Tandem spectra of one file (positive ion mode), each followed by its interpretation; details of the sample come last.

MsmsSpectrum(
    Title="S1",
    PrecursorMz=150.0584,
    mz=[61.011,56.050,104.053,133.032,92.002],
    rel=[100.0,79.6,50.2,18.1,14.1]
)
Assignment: Precursor loses NH3 to 133.032, CH2O2 to 104.053. No confident formula. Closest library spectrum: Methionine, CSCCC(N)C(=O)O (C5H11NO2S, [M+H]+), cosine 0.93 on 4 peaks; too weak to name it. RT = 16.4 min Collision energy 53.

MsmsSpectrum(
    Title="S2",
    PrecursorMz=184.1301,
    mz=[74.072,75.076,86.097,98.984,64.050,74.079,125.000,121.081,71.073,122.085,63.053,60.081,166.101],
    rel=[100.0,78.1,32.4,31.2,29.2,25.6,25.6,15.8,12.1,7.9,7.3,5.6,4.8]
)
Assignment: No confident formula. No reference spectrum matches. The spectrum may be mixed. RT = 16.5 min Collision energy 53.

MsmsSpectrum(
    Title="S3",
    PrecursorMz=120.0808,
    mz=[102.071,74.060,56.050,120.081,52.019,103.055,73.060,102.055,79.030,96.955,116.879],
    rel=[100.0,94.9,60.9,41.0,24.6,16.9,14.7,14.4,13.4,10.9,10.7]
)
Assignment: The ion is C8H10N+. May be an in-source fragment. The spectrum may be mixed. RT = 16.5 min Collision energy 53.

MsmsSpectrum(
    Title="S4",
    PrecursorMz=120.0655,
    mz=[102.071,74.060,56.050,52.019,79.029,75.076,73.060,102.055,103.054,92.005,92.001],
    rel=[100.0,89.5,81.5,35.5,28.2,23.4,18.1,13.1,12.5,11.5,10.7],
    label=["","C3H8NO+ (loss of CH2O2)","C3H6N+ (loss of CH2O2 + H2O)","C3H2N+ (loss of CH8O3)","","","","C4H8NO2+ (loss of H2O)","","",""]
)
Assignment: C4H10NO3+; most likely C4H9NO3 as [M+H]+. No structure assigned. Likely class: Carboxylic acids and derivatives. Confidence 1.00. The spectrum may be mixed. RT = 17.1 min Collision energy 53.
Structure candidates for C4H9NO3 [M+H]+, most likely first: threonine, CC(O)C(N)C(=O)O 19% | N-Methylserine, CNC(CO)C(=O)O 5% | O=C(O)CNCCO 5% | Homoserine, NC(CCO)C(=O)O 4% | 3-amino-3-hydroxy-2-methylpropanoic acid, CC(C(=O)O)C(N)O 4% | other 63%

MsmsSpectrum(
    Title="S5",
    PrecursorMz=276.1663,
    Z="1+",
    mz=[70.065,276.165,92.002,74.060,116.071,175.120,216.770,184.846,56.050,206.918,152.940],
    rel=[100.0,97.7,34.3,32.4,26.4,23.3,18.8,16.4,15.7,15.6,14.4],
    label=["C4H8N+","C10H22N5O4+ (precursor)","","C3H8NO+","C5H10NO2+ (loss of C5H12N4O2)","C6H15N4O2+ (loss of C4H7NO2)","","","C3H6N+","",""]
)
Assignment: C10H22N5O4+; most likely C10H21N5O4 as [M+H]+. No structure assigned. Confidence 0.74. RT = 18.2 min Collision energy 53.
Structure candidates for C10H21N5O4 [M+H]+, most likely first: CC(O)C(N)C(=O)NC(CCCN=C(N)N)C(=O)O 43% | CC(O)C(N)C(=O)OC(=O)C(N)CCCN=C(N)N 4% | other 53%

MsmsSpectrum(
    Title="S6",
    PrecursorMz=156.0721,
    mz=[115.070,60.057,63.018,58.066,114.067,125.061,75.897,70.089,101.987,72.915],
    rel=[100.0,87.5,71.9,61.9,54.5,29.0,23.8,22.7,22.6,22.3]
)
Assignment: No confident formula. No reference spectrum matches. RT = 20.7 min Collision energy 53.

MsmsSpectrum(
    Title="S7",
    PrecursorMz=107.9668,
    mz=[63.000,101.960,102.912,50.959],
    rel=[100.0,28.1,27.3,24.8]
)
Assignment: Reads as inorganic or metal-containing ion. Confidence 0.65. RT = 21.6 min Collision energy 53.

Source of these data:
Instrument: Thermo Q Exactive Orbitrap
Run type: pooled QC
This injection: treatment group: Quality Control; material: Duodenum; sample source: Quality Control; chromatography: HILIC; Merck SeQuant ZIC-HILIC (150 x 2.1 mm, 5 µm)
Data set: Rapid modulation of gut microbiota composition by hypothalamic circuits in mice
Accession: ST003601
